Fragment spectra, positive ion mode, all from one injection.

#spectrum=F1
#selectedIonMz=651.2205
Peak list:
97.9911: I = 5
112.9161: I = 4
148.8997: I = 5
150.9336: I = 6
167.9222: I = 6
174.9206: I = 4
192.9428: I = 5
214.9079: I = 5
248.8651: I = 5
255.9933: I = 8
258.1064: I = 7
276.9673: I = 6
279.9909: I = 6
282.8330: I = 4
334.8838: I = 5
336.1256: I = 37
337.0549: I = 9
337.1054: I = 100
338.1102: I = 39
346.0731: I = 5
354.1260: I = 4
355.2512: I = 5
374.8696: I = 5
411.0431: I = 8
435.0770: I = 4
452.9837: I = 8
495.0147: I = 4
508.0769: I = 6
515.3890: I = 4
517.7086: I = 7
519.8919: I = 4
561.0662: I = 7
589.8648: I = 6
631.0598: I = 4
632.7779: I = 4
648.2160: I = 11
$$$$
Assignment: Ion formula probably C36H36NaO10+. Eluted at 4.8 min.

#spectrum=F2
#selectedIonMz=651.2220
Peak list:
137.0575: I = 6 <C6H10NaO2+>
140.9618: I = 7
141.9142: I = 7
145.0261: I = 5 <C7H6NaO2+>
150.8964: I = 7
159.0074: I = 6
186.9393: I = 5
194.9277: I = 5
197.0104: I = 9
198.9656: I = 6
205.9283: I = 5
219.1379: I = 15 <C14H19O2+>
232.9192: I = 6
269.0678: I = 7
286.9087: I = 5
308.0920: I = 5
335.1717: I = 5
336.1254: I = 15
337.1053: I = 100
338.1056: I = 23
339.1053: I = 11
340.9976: I = 9
344.7939: I = 5
390.0552: I = 5
422.9128: I = 6
430.1047: I = 5
460.7900: I = 5
474.8891: I = 5
496.8260: I = 7
503.0773: I = 5
521.1538: I = 5 <C30H26NaO7+>
534.2604: I = 6
561.9243: I = 5
570.5406: I = 6
590.4619: I = 5
603.8720: I = 6
$$$$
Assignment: Ion formula probably C36H36NaO10+. Eluted at 4.7 min.

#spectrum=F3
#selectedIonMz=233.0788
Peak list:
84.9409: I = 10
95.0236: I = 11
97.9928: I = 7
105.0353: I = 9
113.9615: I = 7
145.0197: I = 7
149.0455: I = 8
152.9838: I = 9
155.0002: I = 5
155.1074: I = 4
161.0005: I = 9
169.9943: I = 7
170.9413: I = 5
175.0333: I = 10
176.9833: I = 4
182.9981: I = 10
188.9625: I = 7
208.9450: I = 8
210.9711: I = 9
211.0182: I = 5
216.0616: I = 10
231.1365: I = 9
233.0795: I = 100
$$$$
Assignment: Ion formula probably C11H14NaO4+. A better scan would help confirm this. Eluted at 5.0 min.

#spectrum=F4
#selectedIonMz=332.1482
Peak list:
84.9608: I = 5
105.0314: I = 23
116.1143: I = 4
117.9967: I = 9
123.0799: I = 8 <C8H11O+>
124.0860: I = 7
137.9623: I = 8
149.0608: I = 100 <C9H9O2+>
150.0642: I = 23
150.8259: I = 6
158.9330: I = 4
184.9527: I = 6
196.1775: I = 9
211.1725: I = 9
234.0302: I = 10
238.9728: I = 5
272.1149: I = 7
302.9448: I = 7
307.0760: I = 6
330.0650: I = 9
$$$$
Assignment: The ion is C18H22NO5+. A better scan would help confirm this. Eluted at 5.3 min.

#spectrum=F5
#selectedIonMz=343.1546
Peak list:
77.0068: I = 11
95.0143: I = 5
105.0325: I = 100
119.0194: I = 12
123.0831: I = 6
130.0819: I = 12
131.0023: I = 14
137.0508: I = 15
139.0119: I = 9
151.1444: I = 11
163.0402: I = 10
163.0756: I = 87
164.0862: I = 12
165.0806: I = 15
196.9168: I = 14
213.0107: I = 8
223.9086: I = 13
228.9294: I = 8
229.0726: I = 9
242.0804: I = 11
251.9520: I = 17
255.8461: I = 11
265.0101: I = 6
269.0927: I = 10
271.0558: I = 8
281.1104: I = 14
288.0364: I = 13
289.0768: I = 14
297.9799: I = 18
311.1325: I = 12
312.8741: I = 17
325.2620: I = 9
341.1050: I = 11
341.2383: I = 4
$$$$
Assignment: [M+H]+ of C20H22O5; probably Di(propylene glycol) dibenzoate, CC(COCC(C)OC(=O)c1ccccc1)OC(=O)c1ccccc1 or a near isomer. Much of the strong signal is not assigned to this ion. Eluted at 4.8 min.

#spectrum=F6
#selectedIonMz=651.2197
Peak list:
80.9486: I = 11
97.0637: I = 9
105.0332: I = 11 <C7H5O+>
134.9354: I = 10
137.0417: I = 9
194.1052: I = 8
203.0030: I = 10 <C3H7O10+>
213.9199: I = 11
241.0688: I = 16 <C9H14NaO6+>
251.9288: I = 16
263.2026: I = 11
281.9752: I = 9
288.9963: I = 10
292.0656: I = 14
330.8109: I = 10
334.6520: I = 8
336.1136: I = 10
337.1088: I = 100
338.1111: I = 11
355.1107: I = 11
355.2874: I = 11
357.1100: I = 7
357.1438: I = 10 <C22H22NaO3+>
362.2097: I = 8
365.1389: I = 11 <C22H21O5+>
385.0118: I = 14
387.8982: I = 9
400.8858: I = 9
405.0327: I = 9
443.0191: I = 15
446.0775: I = 12 <C26H15NaO6+•>
457.3000: I = 8
487.0925: I = 8
511.0047: I = 16
521.2258: I = 11
617.1592: I = 14
$$$$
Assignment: Tentatively Diethylene glycol dibenzoate, O=C(OCCOCCOC(=O)c1ccccc1)c1ccccc1 (C18H18O5, [2M+Na]+). Another ion of the same compound would help confirm this. Eluted at 5.3 min.

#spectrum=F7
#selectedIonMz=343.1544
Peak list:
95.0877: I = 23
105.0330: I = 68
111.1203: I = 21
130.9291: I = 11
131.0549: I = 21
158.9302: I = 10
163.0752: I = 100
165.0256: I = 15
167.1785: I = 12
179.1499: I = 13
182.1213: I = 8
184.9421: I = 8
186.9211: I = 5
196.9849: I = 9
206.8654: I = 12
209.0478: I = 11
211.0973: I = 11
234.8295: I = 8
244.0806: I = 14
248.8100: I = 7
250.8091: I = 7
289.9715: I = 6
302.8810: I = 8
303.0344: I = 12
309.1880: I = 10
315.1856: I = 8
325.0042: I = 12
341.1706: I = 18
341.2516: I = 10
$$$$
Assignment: [M+H]+ of C20H22O5; probably Di(propylene glycol) dibenzoate, CC(COCC(C)OC(=O)c1ccccc1)OC(=O)c1ccccc1 or a near isomer. Eluted at 5.3 min.

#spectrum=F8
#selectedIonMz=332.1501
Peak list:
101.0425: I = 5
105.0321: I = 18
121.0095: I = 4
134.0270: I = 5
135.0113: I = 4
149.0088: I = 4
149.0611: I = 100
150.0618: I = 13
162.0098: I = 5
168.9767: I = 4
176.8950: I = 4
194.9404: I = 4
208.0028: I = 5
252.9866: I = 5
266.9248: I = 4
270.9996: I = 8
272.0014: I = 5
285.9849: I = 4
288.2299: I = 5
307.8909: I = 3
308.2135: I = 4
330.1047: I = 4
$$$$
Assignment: The ion is C18H22NO5+. A better scan would help confirm this. Eluted at 5.3 min.

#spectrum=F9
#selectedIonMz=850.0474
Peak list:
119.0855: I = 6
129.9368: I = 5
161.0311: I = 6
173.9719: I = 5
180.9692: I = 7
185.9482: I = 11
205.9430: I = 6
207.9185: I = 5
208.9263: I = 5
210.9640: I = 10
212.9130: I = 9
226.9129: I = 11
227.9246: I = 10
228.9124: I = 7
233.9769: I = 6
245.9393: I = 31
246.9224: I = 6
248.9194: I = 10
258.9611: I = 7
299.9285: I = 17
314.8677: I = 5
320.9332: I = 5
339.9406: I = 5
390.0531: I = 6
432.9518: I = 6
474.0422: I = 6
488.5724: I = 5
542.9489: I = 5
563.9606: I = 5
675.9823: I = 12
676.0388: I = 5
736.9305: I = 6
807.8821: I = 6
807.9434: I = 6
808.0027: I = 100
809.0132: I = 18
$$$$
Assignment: Neutral losses: C3H6 to 808.0027. Small ions: 119.0855 C9H11+. No confident formula. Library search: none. Eluted at 5.2 min.

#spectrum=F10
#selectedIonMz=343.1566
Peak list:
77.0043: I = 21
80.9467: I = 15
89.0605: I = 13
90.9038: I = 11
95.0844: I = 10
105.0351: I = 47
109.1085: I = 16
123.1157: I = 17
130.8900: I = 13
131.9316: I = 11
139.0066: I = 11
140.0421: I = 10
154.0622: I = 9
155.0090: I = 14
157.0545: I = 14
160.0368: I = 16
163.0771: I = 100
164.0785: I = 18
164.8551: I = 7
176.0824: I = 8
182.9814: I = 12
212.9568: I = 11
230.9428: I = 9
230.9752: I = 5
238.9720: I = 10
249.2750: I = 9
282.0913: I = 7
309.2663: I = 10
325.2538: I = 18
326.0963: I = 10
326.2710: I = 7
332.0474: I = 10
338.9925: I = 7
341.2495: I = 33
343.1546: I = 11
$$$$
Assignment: Ion formula probably C20H23O5+. A better scan would help confirm this. Much of the strong signal is not assigned to this ion. Eluted at 5.3 min.

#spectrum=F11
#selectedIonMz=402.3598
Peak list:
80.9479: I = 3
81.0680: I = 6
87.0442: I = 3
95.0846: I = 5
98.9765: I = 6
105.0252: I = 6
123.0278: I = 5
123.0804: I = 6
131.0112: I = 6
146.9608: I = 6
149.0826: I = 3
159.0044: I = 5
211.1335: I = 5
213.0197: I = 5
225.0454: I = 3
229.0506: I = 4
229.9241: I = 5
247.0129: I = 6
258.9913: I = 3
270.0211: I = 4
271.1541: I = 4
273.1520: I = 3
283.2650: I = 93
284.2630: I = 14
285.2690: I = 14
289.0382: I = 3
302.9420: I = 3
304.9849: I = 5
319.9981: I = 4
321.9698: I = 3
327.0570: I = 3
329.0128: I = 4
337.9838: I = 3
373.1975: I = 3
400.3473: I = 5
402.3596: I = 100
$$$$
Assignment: Formula candidates: C23H48NO4+ (34% of fragment height). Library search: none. Eluted at 5.3 min.

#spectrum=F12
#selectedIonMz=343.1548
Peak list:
79.0048: I = 10
79.0537: I = 7 <C6H7+>
86.0960: I = 8
88.0172: I = 7
95.0148: I = 8
105.0334: I = 39 <C7H5O+>
107.0846: I = 9 <C8H11+>
108.0405: I = 6
130.8891: I = 6
137.0787: I = 6
145.0713: I = 7
163.0763: I = 100 <C10H11O2+>
164.0778: I = 7
171.0352: I = 7
172.0502: I = 6
184.9486: I = 7
191.0336: I = 7 <C10H7O4+>
231.1786: I = 5
238.9640: I = 5
258.0092: I = 9
274.8478: I = 7
277.0648: I = 6
298.8532: I = 5
299.2059: I = 4
303.1093: I = 7
305.1750: I = 4
307.2662: I = 5
321.7349: I = 8
325.0095: I = 7
326.2538: I = 5
332.2241: I = 4
341.2275: I = 6
341.3368: I = 7
$$$$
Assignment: Tentatively Di(propylene glycol) dibenzoate, CC(COCC(C)OC(=O)c1ccccc1)OC(=O)c1ccccc1 (C20H22O5, [M+H]+). Class: Benzene and substituted derivatives. Eluted at 5.3 min.
Ranked candidates for C20H22O5 [M+H]+: 54% Di(propylene glycol) dibenzoate, CC(COCC(C)OC(=O)c1ccccc1)OC(=O)c1ccccc1 | 10% 2-(2-benzoyloxypropoxy)propyl benzoate, CC(COC(=O)c1ccccc1)OCC(C)OC(=O)c1ccccc1 | 7% 3-(3-benzoyloxypropoxy)propyl benzoate, O=C(OCCCOCCCOC(=O)c1ccccc1)c1ccccc1 | 29% not listed

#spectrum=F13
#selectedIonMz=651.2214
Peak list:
123.0798: I = 4 <C8H11O+>
133.1013: I = 5 <C10H13+>
149.9531: I = 5
150.9674: I = 4
152.0836: I = 5
182.0623: I = 5
190.0787: I = 5
215.9050: I = 4
255.0127: I = 5
261.1129: I = 5 <C15H17O4+>
277.0721: I = 3
281.9464: I = 4
298.6974: I = 3
299.9331: I = 4
303.1872: I = 5
311.9749: I = 4
318.9402: I = 4
336.1185: I = 12
337.0579: I = 4
337.1057: I = 100
338.1057: I = 14
341.1094: I = 3
342.9599: I = 4
360.7728: I = 6
401.0192: I = 3
404.9033: I = 5
471.0162: I = 4
473.2671: I = 4
474.4317: I = 6
490.8786: I = 5
527.8643: I = 3
532.9999: I = 5
576.9604: I = 3
593.2146: I = 3
$$$$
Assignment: Ion formula probably C36H36NaO10+. Eluted at 4.8 min.

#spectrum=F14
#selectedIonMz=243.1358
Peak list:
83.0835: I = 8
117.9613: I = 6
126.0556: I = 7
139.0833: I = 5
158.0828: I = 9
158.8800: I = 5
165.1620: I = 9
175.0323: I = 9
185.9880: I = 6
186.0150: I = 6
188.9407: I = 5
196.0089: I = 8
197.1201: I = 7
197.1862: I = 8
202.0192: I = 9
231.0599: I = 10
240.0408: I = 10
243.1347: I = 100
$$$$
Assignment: Ion formula probably C14H20NaO2+. Another ion of the same compound would help confirm this. Eluted at 5.0 min.

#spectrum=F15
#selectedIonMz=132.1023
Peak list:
86.0959: I = 100 <C5H12N+ (CH2O2 lost)>
87.0982: I = 10
90.9029: I = 6
100.0359: I = 6
108.0398: I = 8
113.9643: I = 10
132.1019: I = 23 <C6H14NO2+ precursor>
$$$$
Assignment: Tentatively Leucine, CC(C)CC(N)C(=O)O or a related isomer (C6H13NO2, [M+H]+). A better scan would help confirm this. Eluted at 4.9 min.
Ranked candidates for C6H13NO2 [M+H]+: 56% Leucine, CC(C)CC(N)C(=O)O | 6% Isoleucine, CCC(C)C(N)C(=O)O | 38% not listed

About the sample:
Mass spectrometer: maXis
Preparation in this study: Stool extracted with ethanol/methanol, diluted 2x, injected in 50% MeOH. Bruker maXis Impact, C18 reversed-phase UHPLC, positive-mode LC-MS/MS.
Run type: pooled QC
Dataset: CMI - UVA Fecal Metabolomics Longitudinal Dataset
